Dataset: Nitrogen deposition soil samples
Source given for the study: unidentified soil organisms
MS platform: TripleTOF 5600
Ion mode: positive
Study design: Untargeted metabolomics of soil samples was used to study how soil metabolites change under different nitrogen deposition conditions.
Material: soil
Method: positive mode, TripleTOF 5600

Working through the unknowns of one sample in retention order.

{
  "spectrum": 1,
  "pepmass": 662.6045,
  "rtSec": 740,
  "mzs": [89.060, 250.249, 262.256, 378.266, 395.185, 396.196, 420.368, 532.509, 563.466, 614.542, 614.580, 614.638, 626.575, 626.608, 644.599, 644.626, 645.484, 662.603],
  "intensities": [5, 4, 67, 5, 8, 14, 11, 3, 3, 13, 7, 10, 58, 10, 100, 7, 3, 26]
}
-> Ion formula probably C42H80NO4+. A better scan would help confirm this. Confidence 0.71.
Peak formulas, by exact mass: m/z 662.603 precursor | m/z 644.599 C42H78NO3+ loss of H2O | m/z 262.256 C18H32N+

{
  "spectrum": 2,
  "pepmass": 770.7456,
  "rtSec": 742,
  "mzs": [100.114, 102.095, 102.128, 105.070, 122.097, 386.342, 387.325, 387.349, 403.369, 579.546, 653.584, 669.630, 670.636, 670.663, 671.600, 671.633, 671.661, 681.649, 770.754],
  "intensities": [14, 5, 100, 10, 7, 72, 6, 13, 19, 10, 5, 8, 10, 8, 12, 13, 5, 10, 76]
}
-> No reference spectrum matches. No confident formula. Small ions: 122.097 C8H12N+, 105.070 C8H9+, 102.128 C6H16N+, 100.114 C6H14N+.

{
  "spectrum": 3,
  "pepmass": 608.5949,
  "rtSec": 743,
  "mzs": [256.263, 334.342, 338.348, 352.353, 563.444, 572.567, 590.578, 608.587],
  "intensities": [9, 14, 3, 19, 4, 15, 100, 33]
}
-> The ion is C39H78NO3+. A better scan would help confirm this.

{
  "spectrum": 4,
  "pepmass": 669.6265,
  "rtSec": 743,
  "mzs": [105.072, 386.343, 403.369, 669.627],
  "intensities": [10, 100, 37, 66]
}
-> [M+H]+ of C44H80N2O2; a weak lead is CCCCCCCCCCCCCCCCCC(=O)NCc1cccc(CNC(=O)CCCCCCCCCCCCCCCCC)c1 or something close to it. Confidence 0.60.
Possible structures for C44H80N2O2 [M+H]+ (probability): 0.60 CCCCCCCCCCCCCCCCCC(=O)NCc1cccc(CNC(=O)CCCCCCCCCCCCCCCCC)c1 | 0.40 other
Peak formulas, by exact mass: m/z 669.627 precursor | m/z 403.369 C26H47N2O+ | m/z 386.343 C26H44NO+ | m/z 105.072 C8H9+

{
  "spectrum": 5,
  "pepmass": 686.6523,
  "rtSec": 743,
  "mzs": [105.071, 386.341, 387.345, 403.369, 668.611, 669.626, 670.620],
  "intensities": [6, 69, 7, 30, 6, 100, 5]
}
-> Likely formula C44H80N2O2 ([M+NH4]+, ion C44H84N3O2+). Confidence 0.80.
Possible structures for C44H80N2O2 [M+NH4]+ (probability): 0.48 CCCCCCCCCCCCCCCCCC(=O)NCc1cccc(CNC(=O)CCCCCCCCCCCCCCCCC)c1 | 0.03 CCCCCCCCCCCCCCCCCC(=O)NCc1ccc(CNC(=O)CCCCCCCCCCCCCCCCC)cc1 | 0.49 other
Peak formulas, by exact mass: m/z 669.626 C44H81N2O2+ loss of NH3 | m/z 403.369 C26H47N2O+ | m/z 386.341 C26H44NO+ | m/z 105.071 C8H9+

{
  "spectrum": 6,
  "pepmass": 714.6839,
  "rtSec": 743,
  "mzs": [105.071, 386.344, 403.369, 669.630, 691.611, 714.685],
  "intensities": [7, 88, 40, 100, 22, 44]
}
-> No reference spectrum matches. No confident formula. Neutral losses: C2H7N to 669.630. Small ions: 105.071 C8H9+.

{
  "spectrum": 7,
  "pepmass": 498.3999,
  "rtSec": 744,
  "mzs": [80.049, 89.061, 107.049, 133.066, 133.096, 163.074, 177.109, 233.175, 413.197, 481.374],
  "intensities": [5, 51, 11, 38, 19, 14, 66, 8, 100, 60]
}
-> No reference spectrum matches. No confident formula. Neutral losses: NH3 to 481.374. Small ions: 133.096 C5H13N2O2+, 89.061 C4H9O2+.

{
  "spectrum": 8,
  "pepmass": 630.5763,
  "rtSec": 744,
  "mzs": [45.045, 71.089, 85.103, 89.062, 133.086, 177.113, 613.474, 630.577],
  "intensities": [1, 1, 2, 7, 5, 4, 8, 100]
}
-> The ion is C39H77NNaO3+. Another ion of the same compound would help confirm this.

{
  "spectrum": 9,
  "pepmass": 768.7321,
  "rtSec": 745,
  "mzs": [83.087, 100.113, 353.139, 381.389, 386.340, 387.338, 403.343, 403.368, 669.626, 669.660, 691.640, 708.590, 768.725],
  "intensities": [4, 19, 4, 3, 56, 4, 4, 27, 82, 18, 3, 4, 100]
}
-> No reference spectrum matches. No confident formula. Small ions: 100.113 C6H14N+, 83.087 C6H11+.

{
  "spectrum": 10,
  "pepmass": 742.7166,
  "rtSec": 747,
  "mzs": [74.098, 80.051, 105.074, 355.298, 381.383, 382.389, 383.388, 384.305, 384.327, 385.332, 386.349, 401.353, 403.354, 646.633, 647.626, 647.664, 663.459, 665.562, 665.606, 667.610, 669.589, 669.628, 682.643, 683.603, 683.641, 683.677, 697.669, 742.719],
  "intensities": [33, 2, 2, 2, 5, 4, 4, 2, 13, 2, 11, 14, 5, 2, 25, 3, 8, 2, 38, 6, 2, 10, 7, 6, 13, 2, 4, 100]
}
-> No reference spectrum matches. No confident formula. Neutral losses: C3H9N to 683.641. Small ions: 74.098 C4H12N+.

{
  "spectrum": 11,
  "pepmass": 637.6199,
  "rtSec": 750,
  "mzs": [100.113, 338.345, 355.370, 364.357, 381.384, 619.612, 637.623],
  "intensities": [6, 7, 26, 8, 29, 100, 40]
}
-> Likely formula C40H80N2O3 ([M+H]+, ion C40H81N2O3+). Class: Fatty Acyls. Confidence 0.99.
Possible structures for C40H80N2O3 [M+H]+ (probability): 0.06 CCCCCCCCCCCCCCCC(=O)NCCCCCCNC(=O)CCCCCCCCCCC(O)CCCCCC (in silico) | 0.04 CCCCCCCCCCCCCCCC(=O)NCCCCCCNC(=O)CC(O)CCCCCCCCCCCCCCC (in silico) | 0.90 other
Peak formulas, by exact mass: m/z 637.623 precursor | m/z 619.612 C40H79N2O2+ loss of H2O | m/z 381.384 C24H49N2O+ | m/z 364.357 C24H46NO+ | m/z 355.370 C22H47N2O+ | m/z 338.345 C22H44NO+ | m/z 100.113 C6H14N+

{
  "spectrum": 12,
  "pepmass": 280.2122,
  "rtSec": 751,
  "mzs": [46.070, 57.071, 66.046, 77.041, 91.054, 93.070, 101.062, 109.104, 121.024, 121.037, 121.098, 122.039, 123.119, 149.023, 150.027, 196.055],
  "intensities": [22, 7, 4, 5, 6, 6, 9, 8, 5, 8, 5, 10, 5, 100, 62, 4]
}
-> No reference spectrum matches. No confident formula. Small ions: 93.070 C7H9+, 57.071 C4H9+.

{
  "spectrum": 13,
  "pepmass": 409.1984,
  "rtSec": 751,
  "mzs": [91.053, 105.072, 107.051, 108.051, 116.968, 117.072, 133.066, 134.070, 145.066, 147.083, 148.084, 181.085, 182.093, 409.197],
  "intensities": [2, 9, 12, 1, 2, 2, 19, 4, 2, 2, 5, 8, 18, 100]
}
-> Ion formula probably C23H30NaO5+. Another ion of the same compound would help confirm this. Confidence 0.85.
Peak formulas, by exact mass: m/z 409.197 precursor | m/z 145.066 C10H9O+ | m/z 133.066 C9H9O+ | m/z 107.051 C7H7O+

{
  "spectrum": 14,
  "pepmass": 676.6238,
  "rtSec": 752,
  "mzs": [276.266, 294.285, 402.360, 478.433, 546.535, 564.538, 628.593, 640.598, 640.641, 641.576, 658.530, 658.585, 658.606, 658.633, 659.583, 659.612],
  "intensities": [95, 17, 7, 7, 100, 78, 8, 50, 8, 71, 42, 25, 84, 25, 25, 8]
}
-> Tentatively the lipid Cer 43:3;O3 (C43H81NO4, [M+H]+).

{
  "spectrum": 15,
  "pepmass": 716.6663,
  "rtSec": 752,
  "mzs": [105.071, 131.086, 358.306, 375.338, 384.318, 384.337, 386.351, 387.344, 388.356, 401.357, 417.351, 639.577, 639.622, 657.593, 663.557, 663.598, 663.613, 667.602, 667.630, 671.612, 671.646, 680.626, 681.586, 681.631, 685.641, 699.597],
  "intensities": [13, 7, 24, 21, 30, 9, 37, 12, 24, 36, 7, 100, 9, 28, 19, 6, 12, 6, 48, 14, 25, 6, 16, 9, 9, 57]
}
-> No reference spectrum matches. No confident formula. Neutral losses: CH3NO to 671.646, C2H7N to 671.612, C3H9N to 657.593. Small ions: 131.086 C10H11+, 105.071 C8H9+.
